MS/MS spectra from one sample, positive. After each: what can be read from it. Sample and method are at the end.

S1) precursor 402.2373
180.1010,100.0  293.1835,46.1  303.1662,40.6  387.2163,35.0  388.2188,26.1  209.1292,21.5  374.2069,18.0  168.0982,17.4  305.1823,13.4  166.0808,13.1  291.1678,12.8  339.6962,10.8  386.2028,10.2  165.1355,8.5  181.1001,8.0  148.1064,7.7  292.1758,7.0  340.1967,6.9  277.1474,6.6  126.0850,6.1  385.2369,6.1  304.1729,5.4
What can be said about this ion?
Tentative formulas, best first: C22H32N3O4+ (89% of fragment height). Precursor loses C2H4 to 374.2069. Observed at 3.4 min.

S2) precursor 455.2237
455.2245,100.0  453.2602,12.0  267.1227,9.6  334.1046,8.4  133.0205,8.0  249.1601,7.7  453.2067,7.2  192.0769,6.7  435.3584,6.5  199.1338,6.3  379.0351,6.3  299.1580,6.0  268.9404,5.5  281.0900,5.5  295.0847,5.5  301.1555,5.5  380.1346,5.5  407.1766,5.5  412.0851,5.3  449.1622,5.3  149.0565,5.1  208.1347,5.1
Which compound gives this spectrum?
Composition C21H36NaO9+; not identified further. Another ion of the same compound would help confirm this. Observed at 3.4 min.

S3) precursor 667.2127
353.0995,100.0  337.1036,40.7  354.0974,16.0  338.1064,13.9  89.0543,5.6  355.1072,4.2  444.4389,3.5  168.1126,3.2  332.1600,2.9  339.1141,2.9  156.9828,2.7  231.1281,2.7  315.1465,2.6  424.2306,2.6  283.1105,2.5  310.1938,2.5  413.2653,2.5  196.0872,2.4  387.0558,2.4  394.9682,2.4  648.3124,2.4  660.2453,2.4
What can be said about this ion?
Tentative formulas, best first: C31H40O14P+ (86% of fragment height). Observed at 3.7 min.

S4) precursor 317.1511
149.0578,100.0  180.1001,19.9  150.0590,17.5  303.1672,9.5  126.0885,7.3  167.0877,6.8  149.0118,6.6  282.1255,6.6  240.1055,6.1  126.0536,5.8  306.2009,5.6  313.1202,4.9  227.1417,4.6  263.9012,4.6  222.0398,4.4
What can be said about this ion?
Ion C17H21N2O4+, likely [M+H]+ of C17H20N2O4; structure open. A better scan would help confirm this. Estimated probability 0.76. Observed at 3.8 min.
Fragment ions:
- 227.1417: C16H19O+
- 180.1001: C10H14NO2+
- 149.0578: C9H9O2+
- 126.0536: C6H8NO2+

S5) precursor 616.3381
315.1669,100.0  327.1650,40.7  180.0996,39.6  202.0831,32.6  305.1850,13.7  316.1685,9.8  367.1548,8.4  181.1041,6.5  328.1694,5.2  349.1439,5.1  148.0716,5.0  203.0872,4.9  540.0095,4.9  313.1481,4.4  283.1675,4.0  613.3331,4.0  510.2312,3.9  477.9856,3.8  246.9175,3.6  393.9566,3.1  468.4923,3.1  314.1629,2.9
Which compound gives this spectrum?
Ion formula probably C30H50NO12+. Another ion of the same compound would help confirm this. Estimated probability 0.51. Observed at 3.8 min.
Fragment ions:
- 367.1548: C15H27O10+
- 327.1650: C13H27O9+
- 313.1481: C12H25O9+
- 283.1675: C19H23O2+
- 180.0996: C10H14NO2+

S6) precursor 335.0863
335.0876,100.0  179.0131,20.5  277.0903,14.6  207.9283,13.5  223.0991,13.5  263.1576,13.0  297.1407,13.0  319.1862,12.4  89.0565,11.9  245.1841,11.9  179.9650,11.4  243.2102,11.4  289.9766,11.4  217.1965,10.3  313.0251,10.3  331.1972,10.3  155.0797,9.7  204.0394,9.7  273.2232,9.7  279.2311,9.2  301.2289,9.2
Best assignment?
Ion formula probably C18H16NaO5+. Another ion of the same compound would help confirm this. Observed at 3.9 min.

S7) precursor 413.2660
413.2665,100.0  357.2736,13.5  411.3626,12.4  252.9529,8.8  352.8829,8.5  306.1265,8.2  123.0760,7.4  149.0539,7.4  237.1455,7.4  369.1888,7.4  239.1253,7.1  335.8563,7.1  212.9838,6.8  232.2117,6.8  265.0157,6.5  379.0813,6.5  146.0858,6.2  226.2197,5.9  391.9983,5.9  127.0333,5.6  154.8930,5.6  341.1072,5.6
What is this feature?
Ion formula probably C24H38NaO4+. A better scan would help confirm this. Observed at 4.0 min.

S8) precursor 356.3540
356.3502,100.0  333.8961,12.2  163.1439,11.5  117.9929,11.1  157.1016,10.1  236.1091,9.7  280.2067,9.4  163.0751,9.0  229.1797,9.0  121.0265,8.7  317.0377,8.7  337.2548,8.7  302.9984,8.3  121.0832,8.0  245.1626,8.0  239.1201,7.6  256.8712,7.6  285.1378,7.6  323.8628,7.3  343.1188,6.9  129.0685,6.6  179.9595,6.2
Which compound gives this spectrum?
Ion formula probably C22H46NO2+. A better scan would help confirm this. Observed at 4.1 min.

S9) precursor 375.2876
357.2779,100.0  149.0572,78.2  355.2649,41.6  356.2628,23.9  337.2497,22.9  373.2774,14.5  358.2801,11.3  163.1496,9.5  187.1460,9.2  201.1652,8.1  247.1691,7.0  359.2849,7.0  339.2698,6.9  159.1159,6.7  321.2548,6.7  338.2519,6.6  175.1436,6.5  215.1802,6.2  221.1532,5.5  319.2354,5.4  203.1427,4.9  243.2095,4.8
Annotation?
Ion C24H39O3+, likely [M+H]+ of C24H38O3; structure open. Observed at 4.1 min.

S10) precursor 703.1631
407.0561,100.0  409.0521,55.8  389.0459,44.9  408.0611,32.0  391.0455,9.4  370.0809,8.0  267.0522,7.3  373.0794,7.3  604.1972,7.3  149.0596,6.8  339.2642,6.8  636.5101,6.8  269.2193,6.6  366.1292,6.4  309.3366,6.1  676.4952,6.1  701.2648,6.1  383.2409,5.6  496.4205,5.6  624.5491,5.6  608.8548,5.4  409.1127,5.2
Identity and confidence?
Tentative formulas, best first: C28H35N2O17S+ (75% of fragment height). Observed at 4.2 min.

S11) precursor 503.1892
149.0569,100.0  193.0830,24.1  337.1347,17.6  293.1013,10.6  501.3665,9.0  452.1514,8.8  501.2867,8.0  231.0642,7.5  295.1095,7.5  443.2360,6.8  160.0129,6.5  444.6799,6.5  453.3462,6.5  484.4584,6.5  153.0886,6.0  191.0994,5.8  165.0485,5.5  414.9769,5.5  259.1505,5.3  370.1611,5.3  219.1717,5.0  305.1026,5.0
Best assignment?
Ion formula probably C26H31O10+. A better scan would help confirm this. Some main peaks are unassigned, so the spectrum may be mixed. Observed at 4.2 min.

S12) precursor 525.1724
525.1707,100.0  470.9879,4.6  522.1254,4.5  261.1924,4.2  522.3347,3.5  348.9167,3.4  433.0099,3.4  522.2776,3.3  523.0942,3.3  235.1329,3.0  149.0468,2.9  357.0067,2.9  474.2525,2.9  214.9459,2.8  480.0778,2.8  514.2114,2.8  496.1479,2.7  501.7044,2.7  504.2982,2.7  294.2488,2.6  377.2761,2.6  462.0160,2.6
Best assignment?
Composition C26H30NaO10+; not identified further. Another ion of the same compound would help confirm this. Observed at 4.2 min.

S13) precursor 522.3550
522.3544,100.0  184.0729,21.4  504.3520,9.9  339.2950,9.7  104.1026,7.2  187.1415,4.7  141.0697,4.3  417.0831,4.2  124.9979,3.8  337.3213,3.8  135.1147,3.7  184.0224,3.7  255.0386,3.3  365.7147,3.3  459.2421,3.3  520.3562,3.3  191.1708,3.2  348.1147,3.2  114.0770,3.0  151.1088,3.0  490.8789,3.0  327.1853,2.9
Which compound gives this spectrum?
Composition C26H53NO7P+; not identified further. Observed at 4.5 min.

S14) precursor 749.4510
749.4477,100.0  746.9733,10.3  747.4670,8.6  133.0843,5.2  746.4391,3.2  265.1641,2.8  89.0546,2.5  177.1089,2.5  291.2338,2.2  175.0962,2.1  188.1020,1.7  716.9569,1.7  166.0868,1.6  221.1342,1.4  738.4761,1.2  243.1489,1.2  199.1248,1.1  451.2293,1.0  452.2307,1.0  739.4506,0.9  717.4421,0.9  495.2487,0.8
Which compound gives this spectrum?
Ion formula probably C34H69O17+. Observed at 4.6 min.

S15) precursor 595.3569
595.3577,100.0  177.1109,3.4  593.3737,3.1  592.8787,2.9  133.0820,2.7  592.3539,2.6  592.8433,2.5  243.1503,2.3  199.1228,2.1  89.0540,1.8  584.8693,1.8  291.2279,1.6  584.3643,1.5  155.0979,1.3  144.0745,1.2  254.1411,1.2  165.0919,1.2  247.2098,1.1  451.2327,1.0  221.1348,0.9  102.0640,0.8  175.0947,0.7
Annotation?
Small ions: 144.0745 C5H10N3O2+, 102.0640 C3H8N3O+. Observed at 4.6 min.

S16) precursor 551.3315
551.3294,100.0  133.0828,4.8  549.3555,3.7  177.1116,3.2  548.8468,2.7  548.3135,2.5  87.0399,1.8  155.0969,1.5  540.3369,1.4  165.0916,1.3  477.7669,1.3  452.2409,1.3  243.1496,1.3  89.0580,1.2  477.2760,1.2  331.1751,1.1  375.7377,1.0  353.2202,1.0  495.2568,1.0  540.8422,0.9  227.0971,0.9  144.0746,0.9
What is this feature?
Small ions: 144.0746 C5H10N3O2+, 89.0580 C4H9O2+. Observed at 4.7 min.

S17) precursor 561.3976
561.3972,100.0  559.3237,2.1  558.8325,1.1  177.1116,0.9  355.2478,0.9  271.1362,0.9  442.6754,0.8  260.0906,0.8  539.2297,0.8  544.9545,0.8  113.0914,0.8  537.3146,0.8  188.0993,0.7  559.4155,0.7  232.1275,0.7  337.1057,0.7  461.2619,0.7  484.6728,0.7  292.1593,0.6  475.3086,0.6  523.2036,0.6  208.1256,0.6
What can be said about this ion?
Ion formula probably C28H58NaO9+. A better scan would help confirm this. Observed at 4.7 min.

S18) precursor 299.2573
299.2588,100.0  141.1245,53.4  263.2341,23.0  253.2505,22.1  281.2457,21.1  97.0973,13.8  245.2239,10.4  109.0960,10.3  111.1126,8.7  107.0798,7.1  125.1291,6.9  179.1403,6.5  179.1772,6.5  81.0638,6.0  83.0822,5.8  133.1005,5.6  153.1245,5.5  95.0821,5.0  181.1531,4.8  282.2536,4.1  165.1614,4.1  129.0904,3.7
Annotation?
Composition C18H35O3+; not identified further. A better scan would help confirm this. Observed at 4.9 min.

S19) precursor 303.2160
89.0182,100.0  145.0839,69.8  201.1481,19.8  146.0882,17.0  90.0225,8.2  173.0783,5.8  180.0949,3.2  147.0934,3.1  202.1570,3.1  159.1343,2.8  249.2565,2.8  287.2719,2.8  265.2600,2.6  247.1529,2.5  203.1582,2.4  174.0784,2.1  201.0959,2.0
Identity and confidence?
Composition C16H31O5+; not identified further. A better scan would help confirm this. Some main peaks are unassigned, so the spectrum may be mixed. Observed at 4.9 min.

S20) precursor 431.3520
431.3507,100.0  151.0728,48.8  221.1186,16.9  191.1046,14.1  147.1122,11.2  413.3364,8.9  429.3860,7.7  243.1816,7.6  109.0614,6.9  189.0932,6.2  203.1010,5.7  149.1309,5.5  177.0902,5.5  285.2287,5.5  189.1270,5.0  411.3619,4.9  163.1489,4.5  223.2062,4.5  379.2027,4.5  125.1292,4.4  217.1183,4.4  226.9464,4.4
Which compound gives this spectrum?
Ion formula probably C28H47O3+. Observed at 5.0 min.

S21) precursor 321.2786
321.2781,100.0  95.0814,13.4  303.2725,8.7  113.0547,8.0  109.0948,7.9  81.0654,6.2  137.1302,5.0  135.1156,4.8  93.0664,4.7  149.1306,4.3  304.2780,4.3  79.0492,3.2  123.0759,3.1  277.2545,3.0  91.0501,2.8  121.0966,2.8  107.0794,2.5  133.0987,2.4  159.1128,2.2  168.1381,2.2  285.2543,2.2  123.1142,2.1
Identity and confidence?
Composition C21H37O2+; not identified further. Observed at 5.0 min.

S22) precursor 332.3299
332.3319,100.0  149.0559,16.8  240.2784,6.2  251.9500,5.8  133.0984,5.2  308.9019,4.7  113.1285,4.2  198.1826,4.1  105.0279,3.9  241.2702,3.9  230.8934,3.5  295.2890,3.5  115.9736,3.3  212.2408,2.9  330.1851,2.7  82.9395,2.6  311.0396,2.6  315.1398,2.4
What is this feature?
Composition C23H42N+; not identified further. A better scan would help confirm this. Observed at 5.1 min.

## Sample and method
Organism or sample type: Homo sapiens
Acquired on: maXis
This injection: clinical group: healthy; material: feces
Project: DrugMetabolism
